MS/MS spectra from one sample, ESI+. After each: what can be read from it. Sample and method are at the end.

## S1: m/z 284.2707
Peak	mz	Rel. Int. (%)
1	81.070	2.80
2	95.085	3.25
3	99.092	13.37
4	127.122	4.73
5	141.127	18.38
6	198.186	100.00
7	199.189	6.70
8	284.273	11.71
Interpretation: Assigned ions: 198.186 C12H24NO+, 141.127 C9H17O+. [M+H]+ of C16H33N3O, probably N-(3-piperazin-1-ylpropyl)nonanamide, CCCCCCCCC(=O)NCCCN1CCNCC1. Likely class: Diazinanes. (p = 0.73). Eluted at 4.8 min.
Possible structures for C16H33N3O [M+H]+ (probability): N-(3-piperazin-1-ylpropyl)nonanamide, CCCCCCCCC(=O)NCCCN1CCNCC1 73%; not listed 27%

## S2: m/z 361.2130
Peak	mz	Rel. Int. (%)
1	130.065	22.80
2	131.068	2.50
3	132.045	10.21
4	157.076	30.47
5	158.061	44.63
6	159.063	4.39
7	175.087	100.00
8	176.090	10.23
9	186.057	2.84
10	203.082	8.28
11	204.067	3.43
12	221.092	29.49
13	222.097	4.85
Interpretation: Fragments: 175.087 C10H11N2O+, 158.061 C10H8NO+. C20H29N2O4+; most likely C20H28N2O4 as [M+H]+. No structure assigned. (p = 0.88). Eluted at 5.9 min.

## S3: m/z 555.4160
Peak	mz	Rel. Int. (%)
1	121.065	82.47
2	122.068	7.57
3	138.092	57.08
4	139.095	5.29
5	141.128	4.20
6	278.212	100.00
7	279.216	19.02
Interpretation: The ion at 278.212 would be the monomer if this is a proton-bound dimer. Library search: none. Formula candidates: C34H55N2O4+ (84% of fragment height). Fragments with one fitting formula: 138.092 C8H12NO+, 121.065 C8H9O+. Eluted at 6.3 min.

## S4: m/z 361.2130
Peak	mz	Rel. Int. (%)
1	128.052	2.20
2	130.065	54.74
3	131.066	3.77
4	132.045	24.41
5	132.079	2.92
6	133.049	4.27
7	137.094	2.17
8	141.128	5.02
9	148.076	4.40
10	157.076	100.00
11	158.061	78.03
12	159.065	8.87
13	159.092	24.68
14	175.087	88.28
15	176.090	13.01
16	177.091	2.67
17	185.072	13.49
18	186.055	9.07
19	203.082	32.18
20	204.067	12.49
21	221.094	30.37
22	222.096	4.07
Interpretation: Fragment formulas: 175.087 C10H11N2O+, 158.061 C10H8NO+, 157.076 C10H9N2+. C20H29N2O4+; most likely C20H28N2O4 as [M+H]+. No structure assigned. (p = 0.87). Eluted at 5.7 min.

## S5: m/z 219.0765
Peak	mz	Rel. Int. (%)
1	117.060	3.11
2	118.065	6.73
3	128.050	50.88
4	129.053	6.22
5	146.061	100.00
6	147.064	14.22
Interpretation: Fragments: 146.061 C9H8NO+, 128.050 C9H6N+, 118.065 C8H8N+. C11H11N2O3+; most likely C11H10N2O3 as [M+H]+. No structure assigned. (p = 0.85). Eluted at 1.4 min.

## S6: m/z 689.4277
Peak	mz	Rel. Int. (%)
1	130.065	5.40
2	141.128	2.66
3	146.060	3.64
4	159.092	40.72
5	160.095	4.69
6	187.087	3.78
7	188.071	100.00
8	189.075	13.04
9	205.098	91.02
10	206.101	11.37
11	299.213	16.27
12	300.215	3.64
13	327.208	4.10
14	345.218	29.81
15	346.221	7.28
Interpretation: Ion formula probably C40H57N4O6+. This ion alone may not settle the call. (p = 0.59). Eluted at 6.4 min.

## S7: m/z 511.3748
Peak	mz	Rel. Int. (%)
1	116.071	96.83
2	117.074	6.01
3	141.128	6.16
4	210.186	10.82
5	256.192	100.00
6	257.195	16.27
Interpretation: Ion formula probably C28H51N2O6+. This scan alone may not settle the call. (p = 0.71). Eluted at 6.0 min.

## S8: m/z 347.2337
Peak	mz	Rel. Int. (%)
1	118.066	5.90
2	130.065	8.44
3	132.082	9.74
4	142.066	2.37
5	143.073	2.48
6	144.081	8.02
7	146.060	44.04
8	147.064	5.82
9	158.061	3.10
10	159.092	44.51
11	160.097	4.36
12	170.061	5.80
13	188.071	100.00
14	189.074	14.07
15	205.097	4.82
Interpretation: Peaks explained: 188.071 C11H10NO2+, 159.092 C10H11N2+. C20H31N2O3+; most likely C20H30N2O3 as [M+H]+. No structure assigned. Likely class: Carboxylic acids and derivatives. (p = 0.87). Eluted at 6.4 min.
Possible structures for C20H30N2O3 [M+H]+ (probability): O=C(CCCCCCCCCO)NCCc1c[nH]c2ccc(O)cc12 6%; O=C(O)C(Cc1c[nH]c2ccccc12)NCCCCCCCCCO (in silico) 4%; not listed 90%

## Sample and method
Acquired on: maXis
Sample: method: LC-MS/MS positive mode, maXis Q-ToF; material: synthetic N-acyl amide mixture from C9:0 fatty acid; run type: standard
Project: Synthetic mixtures of acyl amides
Tags: acyl amides, lipid
